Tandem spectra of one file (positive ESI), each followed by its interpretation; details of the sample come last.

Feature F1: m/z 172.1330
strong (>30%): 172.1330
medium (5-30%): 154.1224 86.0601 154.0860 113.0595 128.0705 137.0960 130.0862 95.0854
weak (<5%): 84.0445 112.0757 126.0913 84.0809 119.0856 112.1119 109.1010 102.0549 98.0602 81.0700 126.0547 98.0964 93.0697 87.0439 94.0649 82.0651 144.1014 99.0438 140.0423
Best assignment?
Precursor loses H2O to 154.1224, H2O + NH3 to 137.0960, C3H6 to 130.0862, C3H9N to 113.0595. Likely formula C9H17NO2 ([M+H]+, ion C9H18NO2+). (p = 0.85). Observed at 0.5 min.
Chance of each structure for C9H17NO2 [M+H]+: gabapentin, NCC1(CC(=O)O)CCCCC1: 0.46; 4-iminononanoic acid, CCCCCC(=N)CCC(=O)O: 0.04; other: 0.50

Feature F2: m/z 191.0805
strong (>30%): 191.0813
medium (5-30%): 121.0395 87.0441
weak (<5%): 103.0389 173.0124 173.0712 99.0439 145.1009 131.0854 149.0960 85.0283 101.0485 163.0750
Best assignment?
Likely formula C10H10N2O2 ([M+H]+, ion C10H11N2O2+). (p = 0.87). Observed at 0.5 min.

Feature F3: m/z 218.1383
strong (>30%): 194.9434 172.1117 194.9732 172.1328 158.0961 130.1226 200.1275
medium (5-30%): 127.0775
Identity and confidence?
Precursor loses H2O to 200.1275, CH2O2 to 172.1328. Best ion formula, uncertain: C10H20NO4+. Observed at 1.8 min.

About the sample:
Species named by the depositors: Homo sapiens
Mass spectrometer: Q Exactive
Material: surface swab
Setting: house
Extract: ethanol
Dataset: Homechem LCMS data
